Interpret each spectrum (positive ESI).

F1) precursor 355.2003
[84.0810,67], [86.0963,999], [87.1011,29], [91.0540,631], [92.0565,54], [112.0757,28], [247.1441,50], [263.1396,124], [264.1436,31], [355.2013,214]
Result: Tentative formulas, best first: C21H27N2O3+ 0.81. If right, neutral C21H26N2O3, [M+H]+. Assuming C21H27N2O3+: main product ions: 263.1396 C14H19N2O3+, 247.1441 C14H19N2O2+, 91.0540 C7H7+, 86.0963 C5H12N+, 84.0810 C5H10N+. Eluted at 27.5 min.

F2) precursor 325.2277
[84.0810,342] (C5H10N+), [86.0965,629] (C5H12N+), [91.0541,999] (C7H7+ benzyl/tropylium), [98.9836,779], [101.0598,79], [103.0222,79], [133.0774,80], [233.1655,294] (C14H21N2O+ loss of C7H8), [234.1638,91], [325.2257,187] (C21H29N2O+ (precursor))
Result: [M]+ of C21H29N2O, probably Denatonium, CC[N+](CC)(CC(=O)Nc1c(C)cccc1C)Cc1ccccc1. Likely class: Carboxylic acids and derivatives. Eluted at 27.2 min.
Ranked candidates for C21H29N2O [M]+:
Denatonium, CC[N+](CC)(CC(=O)Nc1c(C)cccc1C)Cc1ccccc1 86%
none of these 14%

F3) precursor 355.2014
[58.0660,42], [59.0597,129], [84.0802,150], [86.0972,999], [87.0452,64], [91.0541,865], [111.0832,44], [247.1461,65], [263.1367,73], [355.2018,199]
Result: Fragments with one fitting formula: 91.0541 C7H7+, 86.0972 C5H12N+, 84.0802 C5H10N+, 59.0597 C2H7N2+. Commonly read as 91.0541 (benzyl or tropylium), 86.0972 (leucine or isoleucine immonium), 84.0802 (lysine or pipecolate immonium), though other structures fit. Eluted at 27.3 min.

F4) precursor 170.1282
[68.0497,402] (C4H6N+), [69.0567,51], [70.0650,589] (C4H8N+), [71.0694,79], [85.0784,118], [96.0784,47], [111.0921,999] (C6H11N2+ loss of C2H5NO), [112.0751,74] (C6H10NO+ loss of C2H6N2), [112.0953,158], [135.0551,45]
Result: C8H16N3O+; most likely C8H15N3O as [M+H]+. No structure assigned. Eluted at 27.6 min.

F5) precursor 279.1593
[57.0701,398] (C4H9+), [91.0523,72], [91.0642,93], [93.0715,99], [121.0310,198], [125.0139,82], [143.1093,76], [149.0235,999] (C8H5O3+), [202.1627,93], [219.0595,99]
Result: C16H23O4+; most likely C16H22O4 as [M+H]+. No structure assigned. Likely class: Benzene and substituted derivatives. Eluted at 27.4 min.
Ranked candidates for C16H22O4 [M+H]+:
Dibutyl phthalate, CCCCOC(=O)c1ccccc1C(=O)OCCCC 29%
O=C1CCC2(CC1)OOC1(O2)C2CC3CC(C2)CC1C3 10%
Diisobutyl phthalate, CC(C)COC(=O)c1ccccc1C(=O)OCC(C)C 4%
none of these 57%

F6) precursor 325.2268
[80.9472,97], [84.0819,114], [86.0956,946] (C5H12N+), [91.0544,999] (C7H7+ benzyl/tropylium), [92.0569,269], [98.9839,581], [174.9912,156], [233.1647,561] (C14H21N2O+ loss of C7H8), [234.1687,219], [325.2263,245] (C21H29N2O+ (precursor))
Result: [M]+ of C21H29N2O, probably Denatonium, CC[N+](CC)(CC(=O)Nc1c(C)cccc1C)Cc1ccccc1. Likely class: Carboxylic acids and derivatives. This scan alone may not settle the call. Eluted at 27.4 min.
Ranked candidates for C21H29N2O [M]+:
Denatonium, CC[N+](CC)(CC(=O)Nc1c(C)cccc1C)Cc1ccccc1 83%
none of these 17%

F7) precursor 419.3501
[71.0479,78], [71.0863,103] (C5H11+), [80.9480,106], [90.9763,131], [107.0081,98], [107.0485,999] (C7H7O+), [149.0597,389] (C9H9O2+), [151.0301,82], [216.9227,133], [226.9516,82]
Result: [M+H]+ of C27H46O3; a weak lead is octadecyl 3-(4-hydroxyphenyl)propanoate, CCCCCCCCCCCCCCCCCCOC(=O)CCc1ccc(O)cc1 or something close to it. This scan alone may not settle the call. Eluted at 27.3 min.
Ranked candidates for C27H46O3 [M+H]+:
octadecyl 3-(4-hydroxyphenyl)propanoate, CCCCCCCCCCCCCCCCCCOC(=O)CCc1ccc(O)cc1 68%
none of these 32%

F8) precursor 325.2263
[80.9731,107], [84.0806,101] (C5H10N+), [86.0970,999] (C5H12N+), [91.0542,928] (C7H7+ benzyl/tropylium), [98.9844,317], [119.0868,63], [174.9925,90], [233.1686,368], [290.2109,69], [325.2305,160] (C21H29N2O+ (precursor))
Result: [M]+ of C21H29N2O, probably Denatonium, CC[N+](CC)(CC(=O)Nc1c(C)cccc1C)Cc1ccccc1. Eluted at 27.2 min.
Ranked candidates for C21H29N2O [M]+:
Denatonium, CC[N+](CC)(CC(=O)Nc1c(C)cccc1C)Cc1ccccc1 88%
none of these 12%

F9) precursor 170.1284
[55.0534,53] (C4H7+), [58.0711,64], [59.0629,86], [61.0443,39], [68.0497,243] (C4H6N+), [70.0654,580] (C4H8N+), [92.0477,37], [111.0925,999] (C6H11N2+ loss of C2H5NO), [112.0746,86] (C6H10NO+ loss of C2H6N2), [112.0914,76]
Result: C8H16N3O+; most likely C8H15N3O as [M+H]+. No structure assigned. Eluted at 27.5 min.

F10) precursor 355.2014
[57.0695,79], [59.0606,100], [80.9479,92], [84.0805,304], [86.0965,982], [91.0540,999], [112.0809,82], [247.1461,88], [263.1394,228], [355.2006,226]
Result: Fragments with one fitting formula: 91.0540 C7H7+, 86.0965 C5H12N+, 84.0805 C5H10N+, 59.0606 C2H7N2+, 57.0695 C4H9+. Commonly read as 91.0540 (benzyl or tropylium), 86.0965 (leucine or isoleucine immonium), 84.0805 (lysine or pipecolate immonium), though other structures fit. Eluted at 27.5 min.

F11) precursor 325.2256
[84.0801,174] (C5H10N+), [86.0958,665] (C5H12N+), [87.1014,107], [91.0542,999] (C7H7+ benzyl/tropylium), [91.0844,78], [92.0576,77], [98.9841,454], [147.0814,78], [233.1629,456], [325.2284,204] (C21H29N2O+ (precursor))
Result: [M]+ of C21H29N2O, probably Denatonium, CC[N+](CC)(CC(=O)Nc1c(C)cccc1C)Cc1ccccc1. Likely class: Carboxylic acids and derivatives. This scan alone may not settle the call. Eluted at 27.4 min.
Ranked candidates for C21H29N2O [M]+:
Denatonium, CC[N+](CC)(CC(=O)Nc1c(C)cccc1C)Cc1ccccc1 84%
none of these 16%

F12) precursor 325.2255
[84.0833,50], [86.0970,650] (C5H12N+), [91.0540,999] (C7H7+ benzyl/tropylium), [92.0555,88], [98.9840,450], [99.0007,70], [107.0843,53], [233.1644,399] (C14H21N2O+ loss of C7H8), [234.1683,65], [325.2250,200] (C21H29N2O+ (precursor))
Result: [M]+ of C21H29N2O, probably Denatonium, CC[N+](CC)(CC(=O)Nc1c(C)cccc1C)Cc1ccccc1. Likely class: Carboxylic acids and derivatives. Eluted at 27.2 min.
Ranked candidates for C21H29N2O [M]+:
Denatonium, CC[N+](CC)(CC(=O)Nc1c(C)cccc1C)Cc1ccccc1 88%
none of these 12%

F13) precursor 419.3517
[57.0698,387] (C4H9+), [59.0608,187], [85.1006,176] (C6H13+), [97.0994,84], [107.0066,89], [107.0488,999] (C7H7O+), [108.0520,91], [149.0242,141], [149.0627,195], [171.1357,113]
Result: Ion formula C27H47O3+; adduct and structure open. This scan alone may not settle the call. Eluted at 27.2 min.
Ranked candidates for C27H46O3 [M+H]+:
octadecyl 3-(4-hydroxyphenyl)propanoate, CCCCCCCCCCCCCCCCCCOC(=O)CCc1ccc(O)cc1 13%
21-(4-hydroxyphenyl)henicosanoic acid, O=C(O)CCCCCCCCCCCCCCCCCCCCc1ccc(O)cc1 7%
3-(4-octadecoxyphenyl)propanoic acid, CCCCCCCCCCCCCCCCCCOc1ccc(CCC(=O)O)cc1 4%
3-(4-hydroxyphenyl)propyl octadecanoate, CCCCCCCCCCCCCCCCCC(=O)OCCCc1ccc(O)cc1 4%
none of these 72%

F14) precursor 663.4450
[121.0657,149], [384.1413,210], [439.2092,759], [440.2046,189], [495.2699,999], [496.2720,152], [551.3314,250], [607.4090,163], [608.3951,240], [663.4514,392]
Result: Unknown. Eluted at 27.5 min.

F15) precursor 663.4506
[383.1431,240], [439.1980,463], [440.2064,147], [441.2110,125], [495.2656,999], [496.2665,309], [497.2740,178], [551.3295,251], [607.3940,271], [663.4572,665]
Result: Ion formula C42H64O4P+; adduct and structure open. This scan alone may not settle the call. Eluted at 27.2 min.

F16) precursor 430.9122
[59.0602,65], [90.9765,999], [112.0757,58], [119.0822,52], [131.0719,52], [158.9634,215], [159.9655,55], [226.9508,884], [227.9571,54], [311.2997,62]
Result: Reads as inorganic or metal-containing ion. Eluted at 27.6 min.

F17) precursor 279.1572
[55.0536,118] (C4H7+), [57.0337,156] (C3H5O+), [57.0693,144] (C4H9+), [59.0647,140], [87.0426,171], [90.9811,118], [121.0273,142] (C7H5O2+), [147.0474,152], [149.0230,999] (C8H5O3+), [193.1209,140] (C12H17O2+ loss of C4H6O2)
Result: C16H23O4+; most likely C16H22O4 as [M+H]+. No structure assigned. Likely class: Benzene and substituted derivatives. Eluted at 27.4 min.
Ranked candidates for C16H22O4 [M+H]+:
Dibutyl phthalate, CCCCOC(=O)c1ccccc1C(=O)OCCCC 26%
Diisobutyl phthalate, CC(C)COC(=O)c1ccccc1C(=O)OCC(C)C 7%
Octyl hydrogen phthalate, CCCCCCCCOC(=O)c1ccccc1C(=O)O 4%
Butyl isobutyl phthalate, CCCCOC(=O)c1ccccc1C(=O)OCC(C)C 4%
2-Methyl butyl propyl phthalate, CCCOC(=O)c1ccccc1C(=O)OCC(C)CC 3%
none of these 56%

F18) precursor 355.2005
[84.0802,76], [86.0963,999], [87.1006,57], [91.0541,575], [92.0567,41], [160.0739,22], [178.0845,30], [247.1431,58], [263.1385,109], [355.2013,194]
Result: Tentative formulas, best first: C21H27N2O3+ 0.82. If right, neutral C21H26N2O3, [M+H]+. Assuming C21H27N2O3+: fragments: 263.1385 C14H19N2O3+, 247.1431 C14H19N2O2+, 91.0541 C7H7+, 86.0963 C5H12N+, 84.0802 C5H10N+. Eluted at 27.6 min.

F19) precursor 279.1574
[45.0357,100], [57.0686,270], [83.0847,114] (C6H11+), [95.0496,84] (C6H7O+), [121.0260,93], [149.0224,999] (C8H5O3+), [160.0749,104], [179.1083,89], [217.1244,93], [252.2142,91]
Result: C16H23O4+; most likely C16H22O4 as [M+H]+. No structure assigned. Likely class: Benzene and substituted derivatives. Eluted at 27.3 min.
Ranked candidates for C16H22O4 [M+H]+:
Dibutyl phthalate, CCCCOC(=O)c1ccccc1C(=O)OCCCC 29%
O=C1CCC2(CC1)OOC1(O2)C2CC3CC(C2)CC1C3 17%
Diisobutyl phthalate, CC(C)COC(=O)c1ccccc1C(=O)OCC(C)C 7%
none of these 47%

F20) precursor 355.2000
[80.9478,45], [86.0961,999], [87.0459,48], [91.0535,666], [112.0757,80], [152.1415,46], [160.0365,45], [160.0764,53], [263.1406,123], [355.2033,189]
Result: Fragments with one fitting formula: 91.0535 C7H7+, 86.0961 C5H12N+. Commonly read as 91.0535 (benzyl or tropylium), 86.0961 (leucine or isoleucine immonium), though other structures fit. Eluted at 27.3 min.

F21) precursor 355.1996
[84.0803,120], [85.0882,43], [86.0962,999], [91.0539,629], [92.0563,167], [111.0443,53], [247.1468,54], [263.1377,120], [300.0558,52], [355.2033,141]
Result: Fragments with one fitting formula: 111.0443 C6H7O2+, 91.0539 C7H7+, 86.0962 C5H12N+, 84.0803 C5H10N+. Commonly read as 91.0539 (benzyl or tropylium), 86.0962 (leucine or isoleucine immonium), though other structures fit. Tentative formulas, best first: C21H27N2O3+ 0.35. Eluted at 27.3 min.

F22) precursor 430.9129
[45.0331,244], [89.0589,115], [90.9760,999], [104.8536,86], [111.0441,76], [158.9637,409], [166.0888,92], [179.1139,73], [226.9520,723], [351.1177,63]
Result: Probably not a sample metabolite as such: salt cluster ion, C6H6O12Na7+. Eluted at 27.6 min.

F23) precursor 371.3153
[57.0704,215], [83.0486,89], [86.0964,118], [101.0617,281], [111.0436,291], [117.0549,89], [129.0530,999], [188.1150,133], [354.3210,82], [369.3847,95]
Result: Fragments with one fitting formula: 117.0549 C5H9O3+, 86.0964 C5H12N+, 57.0704 C4H9+. Eluted at 27.4 min.

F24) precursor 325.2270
[77.0172,135], [84.0818,189], [86.0475,87], [86.0958,816] (C5H12N+), [91.0533,999] (C7H7+ benzyl/tropylium), [167.1009,83], [174.9905,91], [205.1292,78], [233.1619,185], [325.2267,226] (C21H29N2O+ (precursor))
Result: [M]+ of C21H29N2O, probably Denatonium, CC[N+](CC)(CC(=O)Nc1c(C)cccc1C)Cc1ccccc1. Likely class: Carboxylic acids and derivatives. This scan alone may not settle the call. Eluted at 27.6 min.
Ranked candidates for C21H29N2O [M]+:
Denatonium, CC[N+](CC)(CC(=O)Nc1c(C)cccc1C)Cc1ccccc1 84%
none of these 16%

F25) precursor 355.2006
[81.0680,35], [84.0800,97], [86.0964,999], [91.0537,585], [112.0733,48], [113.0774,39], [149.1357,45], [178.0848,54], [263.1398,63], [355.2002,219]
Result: Tentative formulas, best first: C21H27N2O3+ 0.63. If right, neutral C21H26N2O3, [M+H]+. Assuming C21H27N2O3+: assigned ions: 263.1398 C14H19N2O3+, 91.0537 C7H7+, 86.0964 C5H12N+, 84.0800 C5H10N+. Eluted at 27.5 min.

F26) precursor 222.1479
[59.0581,71], [86.0949,74], [91.0539,999] (C7H7+), [91.0742,59] (C4H11O2+), [92.0575,113], [121.1007,68] (C9H13+), [129.1089,73], [130.0835,93], [149.0226,124], [222.1490,58] (C13H20NO2+ (precursor))
Result: Ion formula probably C13H20NO2+. Eluted at 27.5 min.

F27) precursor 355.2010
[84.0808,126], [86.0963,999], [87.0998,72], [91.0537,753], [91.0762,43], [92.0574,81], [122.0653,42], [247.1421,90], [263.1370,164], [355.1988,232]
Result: Tentative formulas, best first: C21H27N2O3+ 0.88. If right, neutral C21H26N2O3, [M+H]+. Assuming C21H27N2O3+: fragment formulas: 263.1370 C14H19N2O3+, 91.0762 C4H11O2+, 91.0537 C7H7+, 86.0963 C5H12N+, 84.0808 C5H10N+. Eluted at 27.5 min.

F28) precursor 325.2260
[59.0603,51] (C2H7N2+), [86.0958,999] (C5H12N+), [87.1017,110], [91.0542,914] (C7H7+ benzyl/tropylium), [98.9831,251], [125.0950,55] (C8H13O+), [174.9925,56], [233.1646,354] (C14H21N2O+ loss of C7H8), [253.1048,58], [325.2289,166] (C21H29N2O+ (precursor))
Result: [M]+ of C21H29N2O, probably Denatonium, CC[N+](CC)(CC(=O)Nc1c(C)cccc1C)Cc1ccccc1. Likely class: Carboxylic acids and derivatives. Eluted at 27.4 min.
Ranked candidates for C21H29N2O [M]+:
Denatonium, CC[N+](CC)(CC(=O)Nc1c(C)cccc1C)Cc1ccccc1 88%
none of these 12%

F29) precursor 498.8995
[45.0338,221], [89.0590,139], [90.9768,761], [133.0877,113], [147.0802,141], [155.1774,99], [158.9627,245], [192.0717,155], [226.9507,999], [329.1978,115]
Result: Probably not a sample metabolite as such: salt cluster ion, C7H3O10F6Na6+. This scan alone may not settle the call. Eluted at 27.6 min.

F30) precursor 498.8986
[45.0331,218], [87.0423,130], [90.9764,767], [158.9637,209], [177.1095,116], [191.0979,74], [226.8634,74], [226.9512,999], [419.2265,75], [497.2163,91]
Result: Probably not a sample metabolite as such: salt cluster ion, C7H3O10F6Na6+. This scan alone may not settle the call. Eluted at 27.6 min.

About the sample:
MS platform: Bruker Daltonics maXis series
Study design: Leaf blades and pitcher tissue of the carnivorous hybrid Nepenthes x ventrata were compared by untargeted LC-MS metabolomics. Pitchers were either fed Drosophila melanogaster for 72 h or left unfed, and polar and non-polar extracts were analysed.
Sample metadata: method: diluted 1:10 injection, positive mode; run type: pooled QC
Data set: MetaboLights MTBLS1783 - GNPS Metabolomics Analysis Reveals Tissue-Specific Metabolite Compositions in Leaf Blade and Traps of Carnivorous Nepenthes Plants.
